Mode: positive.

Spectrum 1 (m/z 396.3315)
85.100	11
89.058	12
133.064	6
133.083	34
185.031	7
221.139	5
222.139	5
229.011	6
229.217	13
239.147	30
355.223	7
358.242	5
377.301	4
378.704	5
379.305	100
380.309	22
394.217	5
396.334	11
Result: [M+NH4]+ of C20H42O6; a weak lead is 2-[2-[2-[2-(2-decoxyethoxy)ethoxy]ethoxy]ethoxy]ethanol, CCCCCCCCCCOCCOCCOCCOCCOCCO or something close to it. Likely class: Organooxygen compounds. A better scan would help confirm this. (p = 0.52). tR 5.9 min.
Ranked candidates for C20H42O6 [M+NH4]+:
  2-[2-[2-[2-(2-decoxyethoxy)ethoxy]ethoxy]ethoxy]ethanol, CCCCCCCCCCOCCOCCOCCOCCOCCO: 0.52
  CCCCC(C)CCCCOCCOCCOCCOCCOCCO: 0.06
  CCCCCC(CCC)COCCOCCOCCOCCOCCO: 0.04
  something else: 0.38
Annotated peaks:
  85.100 C6H13+
  133.064 C9H9O+
  239.147 C10H23O6+
  379.305 C20H43O6+
  396.334 C20H46NO6+ precursor

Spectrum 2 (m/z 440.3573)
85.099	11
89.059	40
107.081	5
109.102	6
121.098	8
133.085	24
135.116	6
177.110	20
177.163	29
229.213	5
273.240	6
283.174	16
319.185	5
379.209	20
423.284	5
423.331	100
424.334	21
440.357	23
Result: Best ion formula, uncertain: C22H50NO7+. A better scan would help confirm this. (p = 0.72). tR 5.9 min.
Ranked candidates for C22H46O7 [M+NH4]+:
  CCCCCCCCCCOCCOCCOCCOCCOCCOCCO: 0.24
  CCCCCCC(CCC)OCCOCCOCCOCCOCCOCCO: 0.04
  something else: 0.72
Annotated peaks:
  89.059 C4H9O2+
  109.102 C8H13+
  133.085 C6H13O3+
  135.116 C10H15+
  177.163 C13H21+
  283.174 C12H27O7+
  423.331 C22H47O7+
  440.357 C22H50NO7+ precursor

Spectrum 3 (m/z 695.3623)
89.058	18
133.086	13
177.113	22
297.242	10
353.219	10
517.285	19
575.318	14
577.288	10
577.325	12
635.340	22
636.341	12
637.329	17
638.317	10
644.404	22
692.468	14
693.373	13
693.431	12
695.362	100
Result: Best ion formula, uncertain: C36H55O13+. A better scan would help confirm this. tR 6.0 min.

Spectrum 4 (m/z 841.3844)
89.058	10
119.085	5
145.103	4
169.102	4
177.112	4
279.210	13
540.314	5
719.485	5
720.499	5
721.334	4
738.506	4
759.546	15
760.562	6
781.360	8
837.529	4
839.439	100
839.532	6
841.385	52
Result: Best ion formula, uncertain: C41H54N8NaO10+. A better scan would help confirm this. tR 6.0 min.

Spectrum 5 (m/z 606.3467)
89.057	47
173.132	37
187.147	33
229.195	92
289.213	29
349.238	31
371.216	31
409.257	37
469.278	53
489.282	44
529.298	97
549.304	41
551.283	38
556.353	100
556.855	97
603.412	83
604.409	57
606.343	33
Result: Best ion formula, uncertain: C29H52NO12+. A better scan would help confirm this. tR 5.9 min.

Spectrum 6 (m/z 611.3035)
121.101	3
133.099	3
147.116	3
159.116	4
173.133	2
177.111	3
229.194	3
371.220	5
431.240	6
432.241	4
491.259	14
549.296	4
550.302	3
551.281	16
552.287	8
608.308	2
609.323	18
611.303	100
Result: Best ion formula, uncertain: C29H48NaO12+. A better scan would help confirm this. (p = 0.83). tR 5.9 min.
Annotated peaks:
  121.101 C9H13+
  147.116 C11H15+
  159.116 C12H15+
  173.133 C13H17+
  229.194 C17H25+
  371.220 C21H32NaO4+
  431.240 C23H36NaO6+
  491.259 C25H40NaO8+
  551.281 C27H44NaO10+
  552.287 C27H45NaO10+•
  611.303 C29H48NaO12+ precursor

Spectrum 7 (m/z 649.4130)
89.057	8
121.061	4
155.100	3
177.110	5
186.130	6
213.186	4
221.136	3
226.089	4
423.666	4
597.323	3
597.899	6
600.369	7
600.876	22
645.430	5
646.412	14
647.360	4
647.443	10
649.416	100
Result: Ion formula C31H62NaO12+; adduct and structure open. Another ion of the same compound would help confirm this. tR 5.9 min.

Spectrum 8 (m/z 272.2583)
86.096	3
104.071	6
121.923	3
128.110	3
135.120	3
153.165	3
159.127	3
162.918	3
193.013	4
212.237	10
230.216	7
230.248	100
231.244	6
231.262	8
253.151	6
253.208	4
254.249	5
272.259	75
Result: Ion formula C16H34NO2+; adduct and structure open. A better scan would help confirm this. (p = 0.97). tR 6.0 min.
Annotated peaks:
  104.071 C4H10NO2+
  212.237 C14H30N+
  230.248 C14H32NO+
  272.259 C16H34NO2+ precursor

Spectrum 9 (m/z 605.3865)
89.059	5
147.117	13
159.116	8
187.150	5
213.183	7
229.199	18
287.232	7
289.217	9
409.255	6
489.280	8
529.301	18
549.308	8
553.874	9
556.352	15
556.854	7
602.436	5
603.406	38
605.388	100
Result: Ion formula C29H58NaO11+; adduct and structure open. Another ion of the same compound would help confirm this. tR 5.9 min.

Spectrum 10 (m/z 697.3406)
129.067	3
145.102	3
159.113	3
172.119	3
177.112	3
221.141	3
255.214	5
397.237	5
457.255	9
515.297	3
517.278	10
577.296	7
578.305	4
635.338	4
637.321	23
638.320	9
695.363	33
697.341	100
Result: Best ion formula, uncertain: C33H54NaO14+. A better scan would help confirm this. (p = 0.80). tR 6.0 min.
Annotated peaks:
  145.102 C11H13+
  457.255 C25H38NaO6+
  517.278 C27H42NaO8+
  635.338 C32H52NaO11+
  697.341 C33H54NaO14+ precursor

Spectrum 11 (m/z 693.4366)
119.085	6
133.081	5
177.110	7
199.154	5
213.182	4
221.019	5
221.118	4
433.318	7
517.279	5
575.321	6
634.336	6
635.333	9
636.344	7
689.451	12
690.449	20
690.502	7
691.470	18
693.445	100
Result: Fragments with one fitting formula: 119.085 C9H11+. No formula scored well. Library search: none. tR 5.9 min.

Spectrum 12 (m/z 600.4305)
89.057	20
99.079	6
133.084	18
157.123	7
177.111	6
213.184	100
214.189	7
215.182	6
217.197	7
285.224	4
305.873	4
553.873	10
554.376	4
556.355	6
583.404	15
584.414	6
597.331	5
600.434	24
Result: C29H62NO11+; most likely C29H58O11 as [M+NH4]+. No structure assigned. A better scan would help confirm this. (p = 0.89). tR 5.9 min.
Ranked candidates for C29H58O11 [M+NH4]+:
  CCCCCCCCCCC(=O)OCCOCCOCCOCCOCCOCCOCCOCCOCCO (in silico): 0.17
  something else: 0.83
Annotated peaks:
  157.123 C9H17O2+
  213.184 C13H25O2+
  583.404 C29H59O11+
  600.434 C29H62NO11+ precursor

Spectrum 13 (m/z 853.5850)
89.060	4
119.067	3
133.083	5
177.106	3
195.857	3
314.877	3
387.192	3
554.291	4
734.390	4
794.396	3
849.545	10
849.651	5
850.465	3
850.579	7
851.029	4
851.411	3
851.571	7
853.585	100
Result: Best ion formula, uncertain: C42H86NaO15+. Another ion of the same compound would help confirm this. tR 6.0 min.

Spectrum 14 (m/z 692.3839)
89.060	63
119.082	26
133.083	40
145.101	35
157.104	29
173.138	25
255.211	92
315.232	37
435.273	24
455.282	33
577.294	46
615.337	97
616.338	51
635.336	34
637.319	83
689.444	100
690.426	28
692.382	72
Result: Best ion formula, uncertain: C33H58NO14+. tR 6.0 min.

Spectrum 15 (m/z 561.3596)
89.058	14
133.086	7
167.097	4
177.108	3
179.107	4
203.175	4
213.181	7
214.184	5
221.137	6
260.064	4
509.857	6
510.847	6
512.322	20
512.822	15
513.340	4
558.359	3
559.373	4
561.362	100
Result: Fragments with one fitting formula: 133.086 C6H13O3+. Possible markers: 133.086 (polyethylene glycol unit). No formula scored well. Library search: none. tR 5.9 min.

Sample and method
Species: Homo sapiens
Instrument: maXis
Study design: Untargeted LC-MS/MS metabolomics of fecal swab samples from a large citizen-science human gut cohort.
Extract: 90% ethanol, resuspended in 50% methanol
Clinical group: unhealthy (not otherwise specified)
Material: feces
Project: AmericanGut3K dataset
Repository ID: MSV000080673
